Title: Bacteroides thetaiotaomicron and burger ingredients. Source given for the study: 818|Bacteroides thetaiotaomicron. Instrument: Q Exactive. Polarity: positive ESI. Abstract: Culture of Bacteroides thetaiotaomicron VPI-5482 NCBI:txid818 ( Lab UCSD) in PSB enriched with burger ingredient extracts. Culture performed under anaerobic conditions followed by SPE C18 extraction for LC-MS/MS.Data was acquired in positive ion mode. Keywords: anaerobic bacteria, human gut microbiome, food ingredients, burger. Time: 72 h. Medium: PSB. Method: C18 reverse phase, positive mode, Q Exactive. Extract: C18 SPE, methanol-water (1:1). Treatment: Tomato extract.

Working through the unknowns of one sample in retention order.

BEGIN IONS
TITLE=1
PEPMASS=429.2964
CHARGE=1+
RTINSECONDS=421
70.0656 2
86.0966 4 C5H12N+
116.0707 2
184.1334 5 C10H18NO2+
196.1335 1
252.1961 28 C15H26NO2+
270.2066 100 C15H28NO3+
429.2966 19 C22H41N2O6+ precursor
END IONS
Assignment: Best ion formula, uncertain: C22H41N2O6+. Confidence 0.60.

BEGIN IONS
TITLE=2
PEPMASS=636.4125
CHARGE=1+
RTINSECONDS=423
70.0655 97 C4H8N+
86.0966 23 C5H12N+
131.0855 27 C10H11+
147.1167 26 C11H15+
149.0962 38 C10H13O+
161.1324 42 C12H17+
230.1140 23
235.1077 31
255.2110 100 C19H27+
576.3903 39 C33H54NO7+ (C2H4O2 lost)
END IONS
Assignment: Likely formula C35H57NO9 ([M+H]+, ion C35H58NO9+). Likely class: Steroids and steroid derivatives. Confidence 0.89.
Structure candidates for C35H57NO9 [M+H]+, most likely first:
- CC(=O)OC1CC(C)CNC12OC1CC3C4CCC5CC(OC6OC(CO)C(O)C(O)C6O)CCC5(C)C4CCC3(C)C1C2C (in silico), p=0.18
- none of these, p=0.82

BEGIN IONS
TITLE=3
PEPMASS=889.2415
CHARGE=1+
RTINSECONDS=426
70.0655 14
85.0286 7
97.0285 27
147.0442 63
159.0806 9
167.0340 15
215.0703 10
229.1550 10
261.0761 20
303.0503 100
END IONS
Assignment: By mass alone: 97.0285 C5H5O2+, 85.0286 C4H5O2+, 70.0655 C4H8N+.

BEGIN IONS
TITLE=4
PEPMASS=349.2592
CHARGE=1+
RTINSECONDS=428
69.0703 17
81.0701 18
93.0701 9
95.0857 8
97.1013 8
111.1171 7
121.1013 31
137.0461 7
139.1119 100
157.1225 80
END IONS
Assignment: Ranked ion formulas (unconfirmed): C18H37O6+ (score 0.80, explains 89%). Top candidate: [M+H]+ of C18H36O6. Under C18H37O6+: fragment formulas: 157.1225 C9H17O2+, 139.1119 C9H15O+, 121.1013 C9H13+, 111.1171 C8H15+, 97.1013 C7H13+, 95.0857 C7H11+, 93.0701 C7H9+, 81.0701 C6H9+, 69.0703 C5H9+.

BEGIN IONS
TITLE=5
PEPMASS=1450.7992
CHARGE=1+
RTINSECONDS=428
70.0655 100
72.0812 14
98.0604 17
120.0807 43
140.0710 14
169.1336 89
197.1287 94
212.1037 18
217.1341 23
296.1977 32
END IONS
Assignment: By mass alone: 169.1336 C9H17N2O+, 140.0710 C7H10NO2+, 120.0807 C8H10N+, 98.0604 C5H8NO+, 72.0812 C4H10N+, 70.0655 C4H8N+. Possible markers: 120.0807 (phenylalanine immonium), 70.0655 (proline immonium).

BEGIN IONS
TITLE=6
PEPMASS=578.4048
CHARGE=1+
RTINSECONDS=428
70.0656 53 C4H8N+
85.0285 10 C4H5O2+
86.0968 15 C5H12N+
91.0391 10 C3H7O3+
114.0914 12 C6H12NO+
147.1168 16 C11H15+
159.1171 10 C12H15+
161.1329 28 C12H17+
255.2112 44 C19H27+
578.4057 100 C33H56NO7+ precursor
END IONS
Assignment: Tentatively CC1CCC2(NC1)OC1CC3C4CCC5CC(OC6OC(CO)C(O)C(O)C6O)CCC5(C)C4CCC3(C)C1C2C or a related isomer (C33H55NO7, [M+H]+). Likely class: Steroids and steroid derivatives. Confidence 0.53.
Structure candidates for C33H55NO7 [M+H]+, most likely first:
- CC1CCC2(NC1)OC1CC3C4CCC5CC(OC6OC(CO)C(O)C(O)C6O)CCC5(C)C4CCC3(C)C1C2C, p=0.53
- none of these, p=0.47

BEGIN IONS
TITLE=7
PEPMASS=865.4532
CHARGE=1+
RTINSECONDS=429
70.0655 100 C4H8N+
86.0966 24 C5H12N+
98.0602 6 C5H8NO+
171.1129 7 C8H15N2O2+
181.0980 10
199.1082 4
268.1657 5 C13H22N3O3+
278.1503 30 C14H20N3O3+
296.1604 7 C14H22N3O4+
391.2354 4
END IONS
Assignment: Best ion formula, uncertain: C40H65N8O11S+. Confidence 0.77.

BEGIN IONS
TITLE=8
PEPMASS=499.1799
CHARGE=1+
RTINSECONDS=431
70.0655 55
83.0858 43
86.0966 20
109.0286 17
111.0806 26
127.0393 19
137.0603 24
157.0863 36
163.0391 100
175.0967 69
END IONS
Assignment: By mass alone: 157.0863 C8H13O3+, 137.0603 C8H9O2+, 127.0393 C6H7O3+, 111.0806 C7H11O+, 109.0286 C6H5O2+, 86.0966 C5H12N+, 83.0858 C6H11+, 70.0655 C4H8N+. Possible markers: 86.0966 (leucine or isoleucine immonium), 70.0655 (proline immonium).

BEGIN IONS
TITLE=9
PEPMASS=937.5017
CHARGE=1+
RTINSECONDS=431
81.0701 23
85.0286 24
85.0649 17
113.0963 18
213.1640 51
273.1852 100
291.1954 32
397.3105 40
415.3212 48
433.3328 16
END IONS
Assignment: By mass alone: 113.0963 C7H13O+, 85.0649 C5H9O+, 85.0286 C4H5O2+, 81.0701 C6H9+.

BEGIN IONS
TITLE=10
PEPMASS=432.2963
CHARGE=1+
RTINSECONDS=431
60.0449 9 C2H6NO+
87.0442 9 C4H7O2+
98.0602 2
100.0758 2
128.0707 34 C6H10NO2+
146.0813 100 C6H12NO3+
173.1174 3
246.1703 2
318.1915 16 C15H28NO6+
432.2961 18 C22H42NO7+ precursor
END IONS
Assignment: Best ion formula, uncertain: C22H42NO7+. Confidence 0.76.

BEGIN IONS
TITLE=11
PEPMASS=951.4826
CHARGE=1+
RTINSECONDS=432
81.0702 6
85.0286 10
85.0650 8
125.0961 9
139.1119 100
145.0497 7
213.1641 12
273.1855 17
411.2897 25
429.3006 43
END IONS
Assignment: By mass alone: 145.0497 C6H9O4+, 139.1119 C9H15O+, 125.0961 C8H13O+, 85.0650 C5H9O+, 85.0286 C4H5O2+, 81.0702 C6H9+.

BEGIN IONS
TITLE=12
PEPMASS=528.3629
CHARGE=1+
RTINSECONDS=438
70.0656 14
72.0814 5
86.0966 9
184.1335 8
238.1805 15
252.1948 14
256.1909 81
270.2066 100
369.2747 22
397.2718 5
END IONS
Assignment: By mass alone: 86.0966 C5H12N+, 72.0814 C4H10N+, 70.0656 C4H8N+.

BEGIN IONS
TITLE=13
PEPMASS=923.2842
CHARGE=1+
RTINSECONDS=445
70.0655 5
71.0495 4 C4H7O+
85.0287 9 C4H5O2+
97.0286 31 C5H5O2+
135.0806 32 C9H11O+
163.0755 23 C10H11O2+
181.0856 6 C10H13O3+
231.1018 12 C14H15O3+
277.1073 4 C15H17O5+
303.0504 100 C15H11O7+
END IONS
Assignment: Best ion formula, uncertain: C42H51O23+. Confidence 0.66.

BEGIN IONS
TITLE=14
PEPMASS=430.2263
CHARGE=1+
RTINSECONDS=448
70.0656 33 C4H8N+
81.0702 20 C6H9+
119.0856 19 C9H11+
125.0964 19 C8H13O+
193.1225 50 C12H17O2+
211.1335 21 C12H19O3+
273.1844 29 C18H25O2+
291.1961 100 C18H27O3+
309.2050 24
430.2277 19 C21H36NO6S+ precursor
END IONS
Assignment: Likely formula C21H35NO6S ([M+H]+, ion C21H36NO6S+). Confidence 0.78.

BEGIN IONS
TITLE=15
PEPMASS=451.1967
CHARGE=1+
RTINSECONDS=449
67.0547 3
70.0655 5
85.0286 3
155.0854 2
173.0604 6 C11H9O2+
241.1227 16 C16H17O2+
253.1232 4 C17H17O2+
259.1328 17 C16H19O3+
271.1331 54 C17H19O3+
289.1437 100 C17H21O4+
END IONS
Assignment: Likely formula C23H30O9 ([M+H]+, ion C23H31O9+). Confidence 0.86.

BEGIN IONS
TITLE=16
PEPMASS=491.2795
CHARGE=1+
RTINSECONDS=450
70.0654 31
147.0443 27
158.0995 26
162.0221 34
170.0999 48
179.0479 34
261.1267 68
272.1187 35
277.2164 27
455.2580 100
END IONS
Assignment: Mass differences fit 2 H2O to 455.2580. By mass alone: 70.0654 C4H8N+. Possible markers: 70.0654 (proline immonium). Ranked ion formulas (unconfirmed): C23H43N2O7S+ (score 0.14, explains 95%).

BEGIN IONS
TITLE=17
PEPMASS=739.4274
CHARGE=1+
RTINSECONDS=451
69.0703 28 C5H9+
85.0286 41 C4H5O2+
91.0391 15 C3H7O3+
97.0285 20 C5H5O2+
109.0649 19 C7H9O+
115.0755 23 C6H11O2+
147.1170 17 C11H15+
157.1014 39 C12H13+
253.1953 100 C19H25+
271.2060 40 C19H27O+
END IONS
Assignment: Tentatively Funkioside C, CC1CCC2(OC1)OC1CC3C4CC=C5CC(OC6OC(CO)C(OC7OC(CO)C(O)C(O)C7O)C(O)C6O)CCC5(C)C4CCC3(C)C1C2C or a related isomer (C39H62O13, [M+H]+). Confidence 0.52.
Structure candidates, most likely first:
- Melongoside F, CC1CCC2(OC1)OC1CC3C4CC=C5CC(OC6OC(CO)C(O)C(O)C6OC6OC(CO)C(O)C(O)C6O)CCC5(C)C4CCC3(C)C1C2C as [M+H]+, p=0.10
- Funkioside C, CC1CCC2(OC1)OC1CC3C4CC=C5CC(OC6OC(CO)C(OC7OC(CO)C(O)C(O)C7O)C(O)C6O)CCC5(C)C4CCC3(C)C1C2C as [M+H]+, p=0.05
- CC(CCC1(O)OC2CC3C4CC=C5CC(OC6OC(CO)C(O)C(O)C6O)CCC5(C)C4CCC3(C)C2C1C)COC1OC(CO)C(O)C(O)C1O as [M+H-H2O]+, p=0.05
- none of these, p=0.80

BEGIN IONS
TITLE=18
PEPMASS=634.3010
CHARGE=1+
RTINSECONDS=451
67.0546 16 C5H7+
76.0219 37 C2H6NS+
95.0857 20 C7H11+
109.1013 22 C8H13+
116.0164 18 C4H6NOS+
144.0116 21 C5H6NO2S+
155.1066 28 C9H15O2+
162.0221 73 C5H8NO3S+
179.0487 100
315.1377 59
END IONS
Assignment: Best ion formula, uncertain: C28H48N3O11S+. Likely class: Carboxylic acids and derivatives. Confidence 0.74.

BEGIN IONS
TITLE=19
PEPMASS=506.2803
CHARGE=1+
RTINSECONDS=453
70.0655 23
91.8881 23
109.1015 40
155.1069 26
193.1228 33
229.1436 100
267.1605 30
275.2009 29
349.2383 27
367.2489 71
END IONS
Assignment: By mass alone: 155.1069 C9H15O2+, 109.1015 C8H13+, 70.0655 C4H8N+. Possible markers: 70.0655 (proline immonium). Ranked ion formulas (unconfirmed): C24H46NO6P2+ (score 0.25, explains 95%).

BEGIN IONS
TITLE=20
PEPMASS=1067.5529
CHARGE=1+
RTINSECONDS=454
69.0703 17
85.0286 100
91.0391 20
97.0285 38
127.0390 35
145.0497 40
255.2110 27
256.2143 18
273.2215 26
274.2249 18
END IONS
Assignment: Best ion formula, uncertain: C51H85O23+. Likely class: Steroids and steroid derivatives. The selected precursor is its M+2 isotope peak. Confidence 0.84.

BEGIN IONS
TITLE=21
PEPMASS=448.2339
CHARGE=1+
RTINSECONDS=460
81.0337 11 C5H5O+
85.0286 17 C4H5O2+
109.1013 13 C8H13+
125.0963 25 C8H13O+
137.0963 38 C9H13O+
155.1069 100 C9H15O2+
173.1173 15 C9H17O3+
211.1331 11 C12H19O3+
291.1959 17 C18H27O3+
309.2064 19 C18H29O4+
END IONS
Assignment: Best ion formula, uncertain: C21H38NO7S+. Confidence 0.58.

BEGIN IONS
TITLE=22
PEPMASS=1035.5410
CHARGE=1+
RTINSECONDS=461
69.0339 31 C4H5O+
73.0287 59 C3H5O2+
85.0286 100 C4H5O2+
97.0285 91 C5H5O2+
115.0391 49 C5H7O3+
127.0391 48 C6H7O3+
145.0498 42 C6H9O4+
161.1327 33 C12H17+
255.2110 94 C19H27+
273.2214 75 C19H29O+
END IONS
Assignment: Tentatively Degalactotigonin, CC1CCC2(OC1)OC1CC3C4CCC5CC(OC6OC(CO)C(OC7OC(CO)C(O)C(OC8OCC(O)C(O)C8O)C7OC7OC(CO)C(O)C(O)C7O)C(O)C6O)CCC5(C)C4CCC3(C)C1C2C or a related isomer (C50H82O22, [M+H]+). Likely class: Steroids and steroid derivatives. Confidence 0.52.

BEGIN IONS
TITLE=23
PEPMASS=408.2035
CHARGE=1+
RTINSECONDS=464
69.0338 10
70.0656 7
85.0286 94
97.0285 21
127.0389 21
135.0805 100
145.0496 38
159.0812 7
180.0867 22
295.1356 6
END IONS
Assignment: By mass alone: 135.0805 C9H11O+, 127.0389 C6H7O3+, 97.0285 C5H5O2+, 85.0286 C4H5O2+, 70.0656 C4H8N+, 69.0338 C4H5O+. Ranked ion formulas (unconfirmed): C21H30NO7+ (score 0.32, explains 92%).

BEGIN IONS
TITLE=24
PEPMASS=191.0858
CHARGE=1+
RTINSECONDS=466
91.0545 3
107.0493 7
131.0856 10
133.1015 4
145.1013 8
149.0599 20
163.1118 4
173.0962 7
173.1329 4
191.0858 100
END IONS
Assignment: Best ion formula, uncertain: C15H11+. May be an in-source fragment.

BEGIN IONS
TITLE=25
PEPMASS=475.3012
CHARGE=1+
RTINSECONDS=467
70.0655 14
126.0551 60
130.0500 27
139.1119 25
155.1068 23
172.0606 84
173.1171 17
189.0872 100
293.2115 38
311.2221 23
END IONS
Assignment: By mass alone: 155.1068 C9H15O2+, 139.1119 C9H15O+, 130.0500 C5H8NO3+, 126.0551 C6H8NO2+, 70.0655 C4H8N+.

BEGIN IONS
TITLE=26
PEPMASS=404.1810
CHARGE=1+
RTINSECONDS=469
69.0338 4 C4H5O+
72.0448 3
81.0337 2
85.0286 12 C4H5O2+
97.0287 5 C5H5O2+
118.0500 10 C4H8NO3+
127.0393 4
224.1187 6 C14H14N3+
242.1291 100 C14H16N3O+
404.1812 10 C20H26N3O6+ precursor
END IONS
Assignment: Likely formula C20H25N3O6 ([M+H]+, ion C20H26N3O6+). Confidence 0.76.

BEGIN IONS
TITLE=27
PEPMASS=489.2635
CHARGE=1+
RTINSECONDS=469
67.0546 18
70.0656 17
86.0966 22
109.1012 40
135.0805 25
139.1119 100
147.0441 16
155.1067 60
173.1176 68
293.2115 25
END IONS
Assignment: Ranked ion formulas (unconfirmed): C23H41N2O7S+ (score 0.62, explains 100%). Under C23H41N2O7S+: main product ions: 293.2115 C18H29O3+, 173.1176 C9H17O3+, 155.1067 C9H15O2+, 147.0441 C9H7O2+, 139.1119 C9H15O+, 135.0805 C9H11O+, 109.1012 C8H13+, 86.0966 C5H12N+, 70.0656 C4H8N+, 67.0546 C5H7+.

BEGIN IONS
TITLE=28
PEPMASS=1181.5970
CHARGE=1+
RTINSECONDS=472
69.0703 15 C5H9+
71.0495 35 C4H7O+
73.0287 13 C3H5O2+
85.0286 100 C4H5O2+
97.0286 28 C5H5O2+
115.0753 14 C6H11O2+
129.0547 35 C6H9O3+
161.1328 18 C12H17+
255.2110 29 C19H27+
273.2213 30 C19H29O+
END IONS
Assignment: Tentatively CC1CCC2(OC1)OC1CC3C4CCC5CC(OC6OC(CO)C(OC7OC(CO)C(O)C(OC8OCC(O)C(O)C8O)C7OC7OC(CO)C(O)C(O)C7O)C(O)C6OC6OC(C)C(O)C(O)C6O)CCC5(C)C4CCC3(C)C1C2C or a related isomer (C56H92O26, [M+H]+). Likely class: Steroids and steroid derivatives. Confidence 0.53.

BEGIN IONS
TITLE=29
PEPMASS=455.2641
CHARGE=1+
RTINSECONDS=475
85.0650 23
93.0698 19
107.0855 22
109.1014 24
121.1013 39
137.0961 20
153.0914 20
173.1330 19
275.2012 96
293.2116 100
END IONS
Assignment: Mass differences fit C6H10O5 to 293.2116, C6H12O6 to 275.2012. By mass alone: 173.1330 C13H17+, 153.0914 C9H13O2+, 137.0961 C9H13O+, 121.1013 C9H13+, 109.1014 C8H13+, 107.0855 C8H11+, 93.0698 C7H9+, 85.0650 C5H9O+.

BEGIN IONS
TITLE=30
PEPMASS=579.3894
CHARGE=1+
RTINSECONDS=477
69.0702 17 C5H9+
85.0286 15 C4H5O2+
115.0756 17 C6H11O2+
122.0272 8
125.0960 9 C8H13O+
157.1225 8 C9H17O2+
161.1325 37 C12H17+
255.2111 32 C19H27+
273.2215 100 C19H29O+
417.3369 18 C27H45O3+
END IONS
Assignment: [M+H]+ of C33H54O8; probably Timosaponin a1, CC1CCC2(OC1)OC1CC3C4CCC5CC(OC6OC(CO)C(O)C(O)C6O)CCC5(C)C4CCC3(C)C1C2C or a near isomer. Confidence 0.87.
Structure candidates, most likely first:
- Timosaponin a1, CC1CCC2(OC1)OC1CC3C4CCC5CC(OC6OC(CO)C(O)C(O)C6O)CCC5(C)C4CCC3(C)C1C2C as [M+H]+, p=0.37
- Asparagoside B, CC(CCC1(O)OC2CC3C4CCC5CC(O)CCC5(C)C4CCC3(C)C2C1C)COC1OC(CO)C(O)C(O)C1O as [M+H-H2O]+, p=0.05
- CC1CCC2(OC1)OC1CC3C4CCC5CC(OC(O)C(O)=C(O)C(O)CCO)CCC5(C)C4CCC3(C)C1C2C as [M+H]+, p=0.03
- none of these, p=0.55

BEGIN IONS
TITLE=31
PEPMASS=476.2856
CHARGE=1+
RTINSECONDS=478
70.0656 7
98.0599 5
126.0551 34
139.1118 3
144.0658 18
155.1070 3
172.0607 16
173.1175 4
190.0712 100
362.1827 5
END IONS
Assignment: By mass alone: 172.0607 C7H10NO4+, 144.0658 C6H10NO3+, 126.0551 C6H8NO2+, 70.0656 C4H8N+.

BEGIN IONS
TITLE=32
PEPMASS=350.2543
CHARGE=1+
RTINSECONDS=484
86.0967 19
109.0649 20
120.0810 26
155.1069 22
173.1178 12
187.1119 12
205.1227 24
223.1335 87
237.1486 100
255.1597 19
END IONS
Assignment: Ranked ion formulas (unconfirmed): C17H36NO6+ (score 0.89, explains 80%). Under C17H36NO6+: fragments: 255.1597 C14H23O4+, 237.1486 C14H21O3+, 187.1119 C13H15O+, 173.1178 C9H17O3+, 155.1069 C9H15O2+, 120.0810 C8H10N+, 109.0649 C7H9O+, 86.0967 C5H12N+.

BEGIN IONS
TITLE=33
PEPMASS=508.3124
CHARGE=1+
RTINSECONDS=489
67.0547 16 C5H7+
97.1012 11 C7H13+
109.1013 50 C8H13+
119.0855 10 C9H11+
125.0961 13 C8H13O+
155.1068 88 C9H15O2+
173.1175 100 C9H17O3+
189.1123 9 C9H17O4+
275.2007 21 C18H27O2+
293.2121 12
END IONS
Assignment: Best ion formula, uncertain: C24H46NO10+. Confidence 0.78.

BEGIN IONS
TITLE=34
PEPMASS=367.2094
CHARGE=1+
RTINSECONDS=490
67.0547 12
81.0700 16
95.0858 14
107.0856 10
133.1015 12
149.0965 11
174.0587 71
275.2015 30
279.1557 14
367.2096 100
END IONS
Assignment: By mass alone: 149.0965 C10H13O+, 133.1015 C10H13+, 107.0856 C8H11+, 95.0858 C7H11+, 81.0700 C6H9+, 67.0547 C5H7+.
